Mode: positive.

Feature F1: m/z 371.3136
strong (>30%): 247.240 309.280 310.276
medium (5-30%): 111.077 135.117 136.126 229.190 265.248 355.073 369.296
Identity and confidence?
Composition C22H43O4+; not identified further. A better scan would help confirm this. Retention 467 s.

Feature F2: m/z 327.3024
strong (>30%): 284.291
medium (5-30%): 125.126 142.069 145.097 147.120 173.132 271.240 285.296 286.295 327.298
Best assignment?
Fragments with one fitting formula: 173.132 C13H17+. Formula candidates: C19H39N2O2+, score 0.13. Retention 505 s.

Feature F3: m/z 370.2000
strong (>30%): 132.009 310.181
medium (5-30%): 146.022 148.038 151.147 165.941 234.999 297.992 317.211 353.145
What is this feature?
Fragments with one fitting formula: 151.147 C11H19+. Retention 285 s.

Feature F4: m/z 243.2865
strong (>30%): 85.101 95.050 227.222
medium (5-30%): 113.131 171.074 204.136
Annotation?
No annotation. Retention 614 s.

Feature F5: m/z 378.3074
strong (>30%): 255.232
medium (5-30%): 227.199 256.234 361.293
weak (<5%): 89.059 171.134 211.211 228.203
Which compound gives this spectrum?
Best ion formula, uncertain: C24H41O3+. The selected precursor is its M+1 isotope peak. Retention 422 s.

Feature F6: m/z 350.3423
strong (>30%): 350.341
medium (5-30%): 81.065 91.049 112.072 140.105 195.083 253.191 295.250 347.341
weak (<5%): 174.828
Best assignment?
Best ion formula, uncertain: C23H44NO+. A better scan would help confirm this. Retention 526 s.

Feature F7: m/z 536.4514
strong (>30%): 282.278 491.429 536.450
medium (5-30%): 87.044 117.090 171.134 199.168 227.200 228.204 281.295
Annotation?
Mass differences fit CH3NO to 491.429. Best ion formula, uncertain: C29H62NO7+. A better scan would help confirm this. Retention 528 s.

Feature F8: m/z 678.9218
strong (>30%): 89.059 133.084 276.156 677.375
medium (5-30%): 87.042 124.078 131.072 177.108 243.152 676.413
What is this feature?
Fragments with one fitting formula: 89.059 C4H9O2+. Possible markers: 89.059 (polyethylene glycol unit). Retention 227 s.

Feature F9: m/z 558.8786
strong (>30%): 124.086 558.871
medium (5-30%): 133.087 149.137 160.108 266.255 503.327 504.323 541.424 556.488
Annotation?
Fragments with one fitting formula: 124.086 C6H10N3+. Retention 549 s.

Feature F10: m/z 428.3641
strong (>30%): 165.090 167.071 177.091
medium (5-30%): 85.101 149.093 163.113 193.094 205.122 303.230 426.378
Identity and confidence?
Fragments with one fitting formula: 85.101 C6H13+. Retention 559 s.

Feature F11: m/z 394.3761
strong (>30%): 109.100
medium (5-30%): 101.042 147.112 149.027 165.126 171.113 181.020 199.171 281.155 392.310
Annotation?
Best ion formula, uncertain: C26H49O2+. The selected precursor is its M+1 isotope peak. Retention 504 s.

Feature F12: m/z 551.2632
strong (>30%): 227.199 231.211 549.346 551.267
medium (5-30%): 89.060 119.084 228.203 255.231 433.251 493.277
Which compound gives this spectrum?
Fragments with one fitting formula: 89.060 C4H9O2+. Possible markers: 89.060 (polyethylene glycol unit). Retention 404 s.

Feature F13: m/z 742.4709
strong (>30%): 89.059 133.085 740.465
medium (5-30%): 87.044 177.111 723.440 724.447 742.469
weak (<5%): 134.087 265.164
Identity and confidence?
Fragments with one fitting formula: 89.059 C4H9O2+, 87.044 C4H7O2+. Possible markers: 89.059 (polyethylene glycol unit). Retention 196 s.

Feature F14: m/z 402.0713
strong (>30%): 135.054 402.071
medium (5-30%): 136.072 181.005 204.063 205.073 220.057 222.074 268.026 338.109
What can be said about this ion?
Fragments: 338.109 C16H15F3N3O2+, 135.054 C7H7N2O+. [M+H]+ of C16H14F3N3O4S; best candidate, uncertain: Cc1c(OCC(F)(F)F)ccnc1CS(=O)(=O)c1nc2ccc(O)cc2[nH]1. Retention 211 s.
Chance of each structure for C16H14F3N3O4S [M+H]+: Cc1c(OCC(F)(F)F)ccnc1CS(=O)(=O)c1nc2ccc(O)cc2[nH]1, p=66% | Cc1c(OCC(F)(F)F)cc[n+]([O-])c1CS(=O)(=O)c1nc2ccccc2[nH]1, p=4% | something else, p=30%

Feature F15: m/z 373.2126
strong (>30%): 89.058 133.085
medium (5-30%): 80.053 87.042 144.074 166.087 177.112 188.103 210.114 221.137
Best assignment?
Probably not a sample metabolite as such: magnesium adduct ion, MgC11H33N4O8+. Retention 193 s.

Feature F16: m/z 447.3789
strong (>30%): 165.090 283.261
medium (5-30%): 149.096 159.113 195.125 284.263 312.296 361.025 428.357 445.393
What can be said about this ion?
Fragments with one fitting formula: 149.096 C10H13O+. Retention 488 s.

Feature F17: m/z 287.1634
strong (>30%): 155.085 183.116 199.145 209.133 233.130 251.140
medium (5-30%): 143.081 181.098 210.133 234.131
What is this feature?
Mass differences fit 2 H2O to 251.140, 3 H2O to 233.130. Assigned ions: 251.140 C18H19O+, 233.130 C18H17+, 183.116 C14H15+, 155.085 C12H11+. C18H23O3+; most likely C18H22O3 as [M+H]+. No structure assigned. Retention 238 s.

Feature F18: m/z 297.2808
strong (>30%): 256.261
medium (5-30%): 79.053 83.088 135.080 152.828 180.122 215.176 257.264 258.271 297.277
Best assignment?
Fragments with one fitting formula: 79.053 C6H7+. Retention 472 s.

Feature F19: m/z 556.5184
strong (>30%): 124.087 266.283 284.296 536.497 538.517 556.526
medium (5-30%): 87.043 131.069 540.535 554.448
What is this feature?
Fragments with one fitting formula: 87.043 C4H7O2+. Retention 567 s.

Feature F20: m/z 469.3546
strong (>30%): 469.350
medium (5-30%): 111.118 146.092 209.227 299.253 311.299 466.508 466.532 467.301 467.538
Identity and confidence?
No confident match or formula. Retention 500 s.

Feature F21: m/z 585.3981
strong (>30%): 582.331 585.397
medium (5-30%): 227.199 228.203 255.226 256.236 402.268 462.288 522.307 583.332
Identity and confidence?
Unknown. Retention 405 s.

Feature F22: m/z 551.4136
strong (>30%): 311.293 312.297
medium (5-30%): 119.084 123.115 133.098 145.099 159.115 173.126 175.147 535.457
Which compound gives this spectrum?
Fragments with one fitting formula: 159.115 C12H15+. Retention 512 s.

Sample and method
Species: Homo sapiens
Instrument: maXis
Study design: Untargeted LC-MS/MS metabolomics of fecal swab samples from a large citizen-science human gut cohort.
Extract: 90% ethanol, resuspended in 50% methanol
Clinical group: healthy
Material: feces
Title: AmericanGut3K dataset
